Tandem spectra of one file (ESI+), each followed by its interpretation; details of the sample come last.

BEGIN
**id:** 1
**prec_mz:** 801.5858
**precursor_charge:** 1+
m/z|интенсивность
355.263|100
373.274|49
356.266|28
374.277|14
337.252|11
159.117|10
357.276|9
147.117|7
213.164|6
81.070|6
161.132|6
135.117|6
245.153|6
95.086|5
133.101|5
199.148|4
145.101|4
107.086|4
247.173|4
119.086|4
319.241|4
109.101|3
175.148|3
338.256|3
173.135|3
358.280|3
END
By mass alone: 161.132 C12H17+, 159.117 C12H15+, 147.117 C11H15+, 135.117 C10H15+, 81.070 C6H9+. Elutes at 4.4 min.

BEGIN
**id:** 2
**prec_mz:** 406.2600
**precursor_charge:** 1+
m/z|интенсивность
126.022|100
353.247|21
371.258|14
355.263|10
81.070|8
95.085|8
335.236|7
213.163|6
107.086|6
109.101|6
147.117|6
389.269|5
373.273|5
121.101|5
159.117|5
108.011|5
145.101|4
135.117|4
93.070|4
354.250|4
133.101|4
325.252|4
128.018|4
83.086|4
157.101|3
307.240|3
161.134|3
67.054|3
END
Ion C20H40NO5S+, likely [M+H]+ of C20H39NO5S; structure open. Likely class: Fatty Acyls. Estimated probability 0.89. Elutes at 4.5 min.
Assigned peaks: 213.163: C16H21+ loss of C4H19NO5S; 159.117: C12H15+; 147.117: C11H15+; 145.101: C11H13+; 135.117: C10H15+; 126.022: C2H8NO3S+; 121.101: C9H13+; 109.101: C8H13+; 108.011: C2H6NO2S+; 107.086: C8H11+; 95.085: C7H11+; 93.070: C7H9+; 81.070: C6H9+

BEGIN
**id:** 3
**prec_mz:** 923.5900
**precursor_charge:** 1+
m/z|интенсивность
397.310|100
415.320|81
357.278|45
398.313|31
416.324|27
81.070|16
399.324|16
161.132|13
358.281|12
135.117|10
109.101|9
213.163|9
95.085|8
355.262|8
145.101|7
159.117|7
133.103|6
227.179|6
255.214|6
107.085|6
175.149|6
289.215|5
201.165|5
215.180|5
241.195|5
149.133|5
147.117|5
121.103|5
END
By mass alone: 161.132 C12H17+, 159.117 C12H15+, 149.133 C11H17+, 147.117 C11H15+, 145.101 C11H13+, 135.117 C10H15+, 109.101 C8H13+, 107.085 C8H11+, 95.085 C7H11+, 81.070 C6H9+. Elutes at 4.6 min.

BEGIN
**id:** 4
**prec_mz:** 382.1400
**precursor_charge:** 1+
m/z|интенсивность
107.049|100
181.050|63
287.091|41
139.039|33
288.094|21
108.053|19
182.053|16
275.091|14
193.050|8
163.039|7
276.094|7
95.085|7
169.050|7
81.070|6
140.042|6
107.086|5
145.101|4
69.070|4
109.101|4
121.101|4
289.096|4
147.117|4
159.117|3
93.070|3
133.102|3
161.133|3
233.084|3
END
By mass alone: 95.085 C7H11+, 81.070 C6H9+. Elutes at 4.7 min.

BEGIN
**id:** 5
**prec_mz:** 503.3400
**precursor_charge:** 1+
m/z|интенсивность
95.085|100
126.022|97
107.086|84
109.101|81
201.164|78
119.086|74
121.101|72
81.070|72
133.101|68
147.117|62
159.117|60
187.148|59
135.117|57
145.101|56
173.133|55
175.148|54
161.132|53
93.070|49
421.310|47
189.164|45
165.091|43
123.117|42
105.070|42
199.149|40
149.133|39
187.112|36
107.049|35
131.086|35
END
Ion formula probably C30H47O6+. Estimated probability 0.77. Elutes at 4.8 min.
Assigned peaks: 421.310: C29H41O2+ loss of CH6O4; 201.164: C15H21+; 199.149: C15H19+; 189.164: C14H21+; 187.148: C14H19+; 187.112: C13H15O+; 175.148: C13H19+; 173.133: C13H17+; 165.091: C10H13O2+; 161.132: C12H17+; 159.117: C12H15+; 149.133: C11H17+; 147.117: C11H15+; 145.101: C11H13+; 135.117: C10H15+; 133.101: C10H13+; 131.086: C10H11+; 123.117: C9H15+; 121.101: C9H13+; 119.086: C9H11+; 109.101: C8H13+; 107.086: C8H11+; 107.049: C7H7O+; 105.070: C8H9+; 95.085: C7H11+; 93.070: C7H9+; 81.070: C6H9+

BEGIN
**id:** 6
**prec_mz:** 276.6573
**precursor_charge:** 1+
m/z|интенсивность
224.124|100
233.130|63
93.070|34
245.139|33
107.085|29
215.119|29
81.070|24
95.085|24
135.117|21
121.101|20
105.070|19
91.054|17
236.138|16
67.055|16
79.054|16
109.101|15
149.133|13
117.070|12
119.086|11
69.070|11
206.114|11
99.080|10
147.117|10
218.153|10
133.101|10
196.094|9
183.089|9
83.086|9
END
By mass alone: 69.070 C5H9+, 67.055 C5H7+. Elutes at 4.8 min.

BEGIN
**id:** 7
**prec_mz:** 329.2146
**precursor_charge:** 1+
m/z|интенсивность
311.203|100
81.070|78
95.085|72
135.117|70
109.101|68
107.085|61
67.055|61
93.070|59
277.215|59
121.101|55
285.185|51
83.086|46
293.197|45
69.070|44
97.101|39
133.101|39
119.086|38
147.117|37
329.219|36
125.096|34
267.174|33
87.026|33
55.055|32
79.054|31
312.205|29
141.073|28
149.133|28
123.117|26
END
Candidate ion formulas, none certain: C18H33O3S+ (score 0.34, explains 87%). Mass differences fit H2O to 311.203. By mass alone: 149.133 C11H17+, 135.117 C10H15+, 123.117 C9H15+, 121.101 C9H13+, 119.086 C9H11+, 109.101 C8H13+, 107.085 C8H11+, 97.101 C7H13+, 95.085 C7H11+, 93.070 C7H9+, 83.086 C6H11+, 81.070 C6H9+, 79.054 C6H7+, 69.070 C5H9+, 67.055 C5H7+, 55.055 C4H7+. Elutes at 4.8 min.

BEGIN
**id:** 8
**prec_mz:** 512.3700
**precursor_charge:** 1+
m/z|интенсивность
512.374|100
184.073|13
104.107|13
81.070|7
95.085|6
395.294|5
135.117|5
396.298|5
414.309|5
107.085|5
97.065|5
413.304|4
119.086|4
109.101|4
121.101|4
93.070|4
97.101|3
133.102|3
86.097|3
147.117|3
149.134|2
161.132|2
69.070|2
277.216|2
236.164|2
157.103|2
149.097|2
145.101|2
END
By mass alone: 161.132 C12H17+, 147.117 C11H15+, 145.101 C11H13+, 135.117 C10H15+, 133.102 C10H13+, 121.101 C9H13+, 119.086 C9H11+, 109.101 C8H13+, 107.085 C8H11+, 104.107 C5H14NO+, 97.101 C7H13+, 95.085 C7H11+, 93.070 C7H9+, 86.097 C5H12N+, 81.070 C6H9+, 69.070 C5H9+. Possible markers: 104.107 (choline). Elutes at 4.9 min.

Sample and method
Species: Mus musculus
MS platform: Q Exactive
Study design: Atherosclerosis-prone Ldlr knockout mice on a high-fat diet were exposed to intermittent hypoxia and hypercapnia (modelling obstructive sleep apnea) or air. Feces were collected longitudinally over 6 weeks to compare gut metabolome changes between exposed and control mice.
Genotype: Ldlr knockout
Medium: high-fat diet
Treatment: intermittent hypoxia and hypercapnia
Health: obstructive sleep apnea model
Method: RPLC positive mode Q Exactive
Time: age 14 weeks
Material: feces
Data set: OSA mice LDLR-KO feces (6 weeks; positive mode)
